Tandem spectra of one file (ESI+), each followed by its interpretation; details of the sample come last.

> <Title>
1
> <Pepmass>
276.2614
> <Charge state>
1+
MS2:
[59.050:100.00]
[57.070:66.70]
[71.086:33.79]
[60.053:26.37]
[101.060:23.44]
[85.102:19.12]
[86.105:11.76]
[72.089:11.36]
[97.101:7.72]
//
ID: Likely formula C16H34O3 ([M+H]+, ion C16H35O3+). The selected precursor is its M+1 isotope peak. Observed at 5.6 min. Energy setting: 35.

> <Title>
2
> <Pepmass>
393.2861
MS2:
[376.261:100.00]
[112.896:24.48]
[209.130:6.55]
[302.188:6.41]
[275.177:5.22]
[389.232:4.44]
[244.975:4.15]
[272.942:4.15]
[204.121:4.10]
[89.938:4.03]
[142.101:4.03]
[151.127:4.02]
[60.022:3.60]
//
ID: [M+NH4]+ of C21H33N3O3; best candidate, uncertain: CC(C)(C)C(=O)Nc1cc(NC(=O)C(C)(C)C)cc(NC(=O)C(C)(C)C)c1. A better scan would help confirm this. Observed at 5.6 min. Energy setting: 35.
Peak formulas, by exact mass: 376.261: C21H34N3O3+ loss of NH3 | 275.177: C16H23N2O2+ | 209.130: C11H17N2O2+
Structure candidates for C21H33N3O3 [M+NH4]+, most likely first: CC(C)(C)C(=O)Nc1cc(NC(=O)C(C)(C)C)cc(NC(=O)C(C)(C)C)c1, p=61% | N-[3,5-bis(2-methylbutanoylamino)phenyl]-2-methylbutanamide, CCC(C)C(=O)Nc1cc(NC(=O)C(C)CC)cc(NC(=O)C(C)CC)c1, p=4% | something else, p=35%

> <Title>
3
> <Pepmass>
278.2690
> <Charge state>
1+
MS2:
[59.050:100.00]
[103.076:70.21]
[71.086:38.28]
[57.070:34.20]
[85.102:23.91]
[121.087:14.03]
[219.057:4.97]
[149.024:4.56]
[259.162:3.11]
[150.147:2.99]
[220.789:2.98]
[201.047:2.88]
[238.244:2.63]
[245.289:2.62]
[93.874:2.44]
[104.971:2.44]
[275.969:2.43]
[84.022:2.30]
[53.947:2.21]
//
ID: [M+NH4]+ of C15H32O3; a weak lead is 1-[2-(2-methoxyethoxy)ethoxy]decane, CCCCCCCCCCOCCOCCOC or something close to it. Observed at 5.6 min. Energy setting: 35.
Peak formulas, by exact mass: 121.087: C5H13O3+ | 103.076: C5H11O2+ | 85.102: C6H13+ | 71.086: C5H11+ | 59.050: C3H7O+ | 57.070: C4H9+
Structure candidates for C15H32O3 [M+NH4]+, most likely first: 1-[2-(2-methoxyethoxy)ethoxy]decane, CCCCCCCCCCOCCOCCOC, p=52% | 2-(1-decoxypropan-2-yloxy)ethanol, CCCCCCCCCCOCC(C)OCCO, p=4% | something else, p=44%

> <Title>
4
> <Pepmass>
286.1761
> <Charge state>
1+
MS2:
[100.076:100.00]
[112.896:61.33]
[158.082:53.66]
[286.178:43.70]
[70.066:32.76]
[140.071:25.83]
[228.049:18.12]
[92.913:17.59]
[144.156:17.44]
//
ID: Best ion formula, uncertain: C13H24N3O4+. This ion alone may not settle the call. Observed at 5.6 min. Energy setting: 35.
Peak formulas, by exact mass: 286.178: C13H24N3O4+ (precursor) | 158.082: C7H12NO3+ | 140.071: C7H10NO2+ | 100.076: C5H10NO+ | 70.066: C4H8N+

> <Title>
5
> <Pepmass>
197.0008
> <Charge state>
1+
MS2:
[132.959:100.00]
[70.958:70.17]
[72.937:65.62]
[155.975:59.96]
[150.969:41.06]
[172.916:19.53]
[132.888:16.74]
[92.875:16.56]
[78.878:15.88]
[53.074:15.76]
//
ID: Likely inorganic or metal-containing ion. The spectrum may be mixed. Observed at 5.6 min. Energy setting: 35.

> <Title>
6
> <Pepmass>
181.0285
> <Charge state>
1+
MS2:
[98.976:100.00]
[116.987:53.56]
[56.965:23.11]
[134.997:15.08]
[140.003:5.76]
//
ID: Likely inorganic or metal-containing ion. Observed at 5.6 min. Energy setting: 35.

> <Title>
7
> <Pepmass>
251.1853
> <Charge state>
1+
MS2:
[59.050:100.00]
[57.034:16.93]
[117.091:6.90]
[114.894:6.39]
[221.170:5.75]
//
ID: [M+H]+ of C12H26O5; best candidate, uncertain: Tetrapropylene glycol, CC(O)COC(C)COC(C)COC(C)CO. Observed at 5.6 min. Energy setting: 35.
Peak formulas, by exact mass: 117.091: C6H13O2+ | 59.050: C3H7O+ | 57.034: C3H5O+
Structure candidates for C12H26O5 [M+H]+, most likely first: Tetrapropylene glycol, CC(O)COC(C)COC(C)COC(C)CO, p=52% | CC(O)COC(C)COCC(C)OCC(C)O, p=6% | 1-[2-[2-(2-hydroxypropoxy)propoxy]propoxy]propan-2-ol, CC(O)COCC(C)OCC(C)OCC(C)O, p=5% | CC(O)COCC(C)OC(C)COCC(C)O, p=5% | 3-[3-[3-(3-hydroxypropoxy)propoxy]propoxy]propan-1-ol, OCCCOCCCOCCCOCCCO, p=5% | something else, p=27%

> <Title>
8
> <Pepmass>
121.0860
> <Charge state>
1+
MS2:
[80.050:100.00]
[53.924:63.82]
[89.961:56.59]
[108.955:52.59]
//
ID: Best ion formula, uncertain: C5H13O3+. Some main peaks are unassigned, so the spectrum may be mixed. Observed at 5.6 min. Energy setting: 35.

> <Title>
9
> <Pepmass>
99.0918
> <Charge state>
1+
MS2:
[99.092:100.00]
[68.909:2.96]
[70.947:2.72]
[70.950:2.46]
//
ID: Best ion formula, uncertain: C5H11N2+. Observed at 5.6 min. Energy setting: 35.

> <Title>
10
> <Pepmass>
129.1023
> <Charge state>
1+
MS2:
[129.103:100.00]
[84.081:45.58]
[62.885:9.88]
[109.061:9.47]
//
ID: Likely formula C6H12N2O ([M+H]+, ion C6H13N2O+). Observed at 5.7 min. Energy setting: 35.
Peak formulas, by exact mass: 129.103: C6H13N2O+ (precursor) | 84.081: C5H10N+ loss of CH3NO
Structure candidates for C6H12N2O [M+H]+, most likely first: NC1CCCCNC1=O, p=35% | something else, p=65%

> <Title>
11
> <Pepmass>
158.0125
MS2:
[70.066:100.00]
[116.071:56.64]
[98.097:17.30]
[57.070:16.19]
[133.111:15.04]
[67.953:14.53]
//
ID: Unassigned. Observed at 5.7 min. Energy setting: 35.

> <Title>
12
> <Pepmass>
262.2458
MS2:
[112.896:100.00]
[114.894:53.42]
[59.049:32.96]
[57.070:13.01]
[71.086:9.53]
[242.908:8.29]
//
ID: Composition C15H33O3+; not identified further. The selected precursor is its M+1 isotope peak. Observed at 5.7 min. Energy setting: 35.

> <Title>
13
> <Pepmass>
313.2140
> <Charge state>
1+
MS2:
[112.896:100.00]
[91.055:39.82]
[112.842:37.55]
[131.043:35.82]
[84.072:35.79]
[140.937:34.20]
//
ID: Composition C16H34KO3+; not identified further. This ion alone may not settle the call. Some main peaks are unassigned, so the spectrum may be mixed. Observed at 5.7 min. Energy setting: 35.

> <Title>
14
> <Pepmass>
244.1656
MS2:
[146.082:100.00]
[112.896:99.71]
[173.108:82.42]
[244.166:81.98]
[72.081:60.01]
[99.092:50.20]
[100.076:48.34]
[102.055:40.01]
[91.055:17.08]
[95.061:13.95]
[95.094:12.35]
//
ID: Not annotated. Observed at 5.7 min. Energy setting: 35.

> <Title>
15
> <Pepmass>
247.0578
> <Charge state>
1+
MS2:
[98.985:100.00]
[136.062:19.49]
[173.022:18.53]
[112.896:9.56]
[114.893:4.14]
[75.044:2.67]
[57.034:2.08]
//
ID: [M+H]+ of C6H15O8P, probably glycero-3-phospho-(1'-glycerol), O=P(O)(OCC(O)CO)OCC(O)CO. Observed at 5.7 min. Energy setting: 35.
Peak formulas, by exact mass: 173.022: C3H10O6P+ loss of C3H6O2 | 98.985: H4O4P+
Structure candidates for C6H15O8P [M+H]+, most likely first: glycero-3-phospho-(1'-glycerol), O=P(O)(OCC(O)CO)OCC(O)CO, p=70% | O=P(O)(OCC(O)CO)OC(CO)CO, p=4% | something else, p=26%

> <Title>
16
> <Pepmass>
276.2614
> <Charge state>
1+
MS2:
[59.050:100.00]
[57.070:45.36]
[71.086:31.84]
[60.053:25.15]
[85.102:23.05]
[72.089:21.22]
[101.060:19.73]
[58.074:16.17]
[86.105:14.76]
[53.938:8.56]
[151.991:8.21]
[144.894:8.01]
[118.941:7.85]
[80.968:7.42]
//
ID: Likely formula C16H34O3 ([M+H]+, ion C16H35O3+). The selected precursor is its M+1 isotope peak. Observed at 5.7 min. Energy setting: 35.

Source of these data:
Species: Vibrio cholerae
Mass spectrometer: Thermo Fusion Orbitrap
Sample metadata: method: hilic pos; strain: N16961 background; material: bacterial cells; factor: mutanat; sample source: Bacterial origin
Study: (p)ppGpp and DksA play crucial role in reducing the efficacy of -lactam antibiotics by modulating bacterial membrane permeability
